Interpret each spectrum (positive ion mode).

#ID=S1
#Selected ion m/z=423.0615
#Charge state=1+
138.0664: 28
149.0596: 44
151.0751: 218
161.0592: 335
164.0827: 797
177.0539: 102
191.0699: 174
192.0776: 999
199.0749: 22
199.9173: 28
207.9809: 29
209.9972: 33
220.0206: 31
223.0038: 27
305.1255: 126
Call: Candidate ion formulas, none certain: C16H15N4O8S+ (score 0.18, explains 90%). Eluted at 481 s.

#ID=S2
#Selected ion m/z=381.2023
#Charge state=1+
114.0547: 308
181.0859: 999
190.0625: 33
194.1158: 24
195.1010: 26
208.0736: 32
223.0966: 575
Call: Likely formula C19H28N2O6 ([M+H]+, ion C19H29N2O6+). Confidence 0.80. Eluted at 482 s.
Assigned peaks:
223.0966: C12H15O4+
181.0859: C10H13O3+
114.0547: C5H8NO2+
Candidates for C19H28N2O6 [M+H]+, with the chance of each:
CCOC(=O)N1CCN(C(=O)CCc2cc(OC)c(OC)c(OC)c2)CC1 (8%)
COc1cc(CCC(=O)N(C)CC(=O)N2CCOCC2)cc(OC)c1OC (in silico) (4%)
other (88%)

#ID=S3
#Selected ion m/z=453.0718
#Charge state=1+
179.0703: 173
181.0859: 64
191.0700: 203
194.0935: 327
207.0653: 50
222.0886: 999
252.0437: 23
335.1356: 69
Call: Candidate ion formulas, none certain: C17H17N4O9S+ (score 0.23, explains 94%). Eluted at 483 s.

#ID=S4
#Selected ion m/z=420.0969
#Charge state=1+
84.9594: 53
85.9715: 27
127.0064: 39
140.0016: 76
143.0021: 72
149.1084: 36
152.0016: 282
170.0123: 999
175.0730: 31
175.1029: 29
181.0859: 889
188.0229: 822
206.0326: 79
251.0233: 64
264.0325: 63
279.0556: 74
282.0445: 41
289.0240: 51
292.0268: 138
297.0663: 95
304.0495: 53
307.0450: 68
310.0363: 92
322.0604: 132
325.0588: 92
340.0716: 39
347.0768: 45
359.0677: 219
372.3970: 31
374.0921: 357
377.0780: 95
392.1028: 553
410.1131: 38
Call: No annotation. Eluted at 483 s.

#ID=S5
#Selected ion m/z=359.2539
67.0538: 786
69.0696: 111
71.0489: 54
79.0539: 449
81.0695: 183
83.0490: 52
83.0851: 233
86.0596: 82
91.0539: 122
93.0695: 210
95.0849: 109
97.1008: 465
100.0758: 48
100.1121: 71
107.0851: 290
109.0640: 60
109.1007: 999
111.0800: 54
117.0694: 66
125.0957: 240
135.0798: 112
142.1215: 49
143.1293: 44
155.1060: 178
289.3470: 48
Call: Candidate ion formulas, none certain: C18H35N2O5+ (score 0.73, explains 100%). Top candidate: [M+H]+ of C18H34N2O5. If C18H35N2O5+: assigned ions: 155.1060 C9H15O2+, 142.1215 C8H16NO+, 135.0798 C9H11O+, 125.0957 C8H13O+, 117.0694 C9H9+, 111.0800 C7H11O+, 109.1007 C8H13+, 109.0640 C7H9O+, 107.0851 C8H11+, 100.1121 C6H14N+, 100.0758 C5H10NO+, 97.1008 C7H13+, 95.0849 C7H11+, 93.0695 C7H9+, 91.0539 C7H7+, 86.0596 C4H8NO+, 83.0851 C6H11+, 83.0490 C5H7O+, 81.0695 C6H9+, 79.0539 C6H7+, 71.0489 C4H7O+, 69.0696 C5H9+, 67.0538 C5H7+. Eluted at 484 s.

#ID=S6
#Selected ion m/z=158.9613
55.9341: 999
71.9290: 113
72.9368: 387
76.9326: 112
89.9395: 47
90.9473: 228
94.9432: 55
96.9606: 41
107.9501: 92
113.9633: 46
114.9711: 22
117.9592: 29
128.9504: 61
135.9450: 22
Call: Reads as inorganic or metal-containing ion. Confidence 0.80. Eluted at 484 s.

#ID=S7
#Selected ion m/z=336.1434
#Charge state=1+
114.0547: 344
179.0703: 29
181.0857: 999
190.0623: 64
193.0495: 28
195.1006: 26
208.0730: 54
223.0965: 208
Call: Likely formula C17H21NO6 ([M+H]+, ion C17H22NO6+). Confidence 0.82. Eluted at 485 s.
Assigned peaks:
223.0965: C12H15O4+
181.0857: C10H13O3+
114.0547: C5H8NO2+
Candidates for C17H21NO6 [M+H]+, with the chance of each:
COc1cc(CCC(=O)N2CCC3OC3C2=O)cc(OC)c1OC (20%)
other (80%)

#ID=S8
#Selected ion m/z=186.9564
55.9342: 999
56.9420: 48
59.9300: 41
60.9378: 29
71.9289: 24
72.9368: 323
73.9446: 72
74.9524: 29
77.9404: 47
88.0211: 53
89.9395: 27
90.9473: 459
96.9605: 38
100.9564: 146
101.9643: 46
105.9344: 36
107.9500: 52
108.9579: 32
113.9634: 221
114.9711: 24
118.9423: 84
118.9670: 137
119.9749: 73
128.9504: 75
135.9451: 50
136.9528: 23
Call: Reads as inorganic or metal-containing ion. Confidence 0.80. Eluted at 486 s.

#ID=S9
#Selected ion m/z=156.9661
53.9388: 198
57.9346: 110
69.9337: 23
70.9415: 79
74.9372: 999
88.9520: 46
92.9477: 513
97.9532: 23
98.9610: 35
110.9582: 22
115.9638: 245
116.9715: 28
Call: Reads as inorganic or metal-containing ion. Confidence 0.80. Eluted at 486 s.

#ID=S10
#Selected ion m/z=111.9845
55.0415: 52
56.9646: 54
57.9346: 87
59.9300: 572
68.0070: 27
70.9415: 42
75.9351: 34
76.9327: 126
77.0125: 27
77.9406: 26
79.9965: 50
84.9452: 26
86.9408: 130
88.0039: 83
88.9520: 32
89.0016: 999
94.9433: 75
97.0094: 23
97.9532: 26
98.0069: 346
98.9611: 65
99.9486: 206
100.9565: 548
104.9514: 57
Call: Reads as inorganic or metal-containing ion. Confidence 0.80. Eluted at 488 s.

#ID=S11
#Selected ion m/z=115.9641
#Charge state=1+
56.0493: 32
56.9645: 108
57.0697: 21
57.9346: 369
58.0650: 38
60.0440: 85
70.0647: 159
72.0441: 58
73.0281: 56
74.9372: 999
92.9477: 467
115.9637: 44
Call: Likely nickel adduct ion: NiC2H4NO+. Confidence 0.86. Eluted at 488 s.

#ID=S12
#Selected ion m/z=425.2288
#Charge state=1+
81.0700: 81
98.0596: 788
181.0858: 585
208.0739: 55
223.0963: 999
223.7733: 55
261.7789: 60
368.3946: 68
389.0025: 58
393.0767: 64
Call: Candidate ion formulas, none certain: C21H33N2O7+ (score 0.21, explains 67%). By mass alone: 98.0596 C5H8NO+, 81.0700 C6H9+. Eluted at 490 s.

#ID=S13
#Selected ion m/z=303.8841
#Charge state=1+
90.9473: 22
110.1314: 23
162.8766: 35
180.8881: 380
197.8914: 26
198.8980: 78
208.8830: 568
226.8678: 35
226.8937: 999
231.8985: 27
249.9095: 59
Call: Reads as inorganic or metal-containing ion. Confidence 0.80. Eluted at 491 s.

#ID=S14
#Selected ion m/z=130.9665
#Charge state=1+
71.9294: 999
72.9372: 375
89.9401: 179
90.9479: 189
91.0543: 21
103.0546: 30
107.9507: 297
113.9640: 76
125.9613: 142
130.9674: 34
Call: Reads as inorganic or metal-containing ion. Confidence 0.80. Eluted at 493 s.

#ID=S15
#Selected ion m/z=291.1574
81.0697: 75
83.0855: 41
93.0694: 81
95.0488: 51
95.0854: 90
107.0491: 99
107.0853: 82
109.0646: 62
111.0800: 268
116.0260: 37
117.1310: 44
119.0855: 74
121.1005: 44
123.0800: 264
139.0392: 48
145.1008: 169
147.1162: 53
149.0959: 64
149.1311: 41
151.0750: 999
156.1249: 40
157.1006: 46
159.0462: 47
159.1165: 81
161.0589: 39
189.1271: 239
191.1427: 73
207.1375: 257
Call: Candidate ion formulas, none certain: C15H24NaO4+ (score 0.08, explains 97%). By mass alone: 159.1165 C12H15+, 149.0959 C10H13O+, 147.1162 C11H15+, 145.1008 C11H13+, 123.0800 C8H11O+, 119.0855 C9H11+, 111.0800 C7H11O+, 109.0646 C7H9O+, 107.0853 C8H11+, 107.0491 C7H7O+, 95.0854 C7H11+, 95.0488 C6H7O+, 93.0694 C7H9+, 81.0697 C6H9+. Eluted at 494 s.

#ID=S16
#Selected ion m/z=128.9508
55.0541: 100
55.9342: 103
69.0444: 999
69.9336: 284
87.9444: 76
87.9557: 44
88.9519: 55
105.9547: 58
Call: Unknown. Eluted at 495 s.

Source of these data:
Source: Piper arboreum
Sample metadata: method: Orbitrap ID-X, LC-MS/MS
Project: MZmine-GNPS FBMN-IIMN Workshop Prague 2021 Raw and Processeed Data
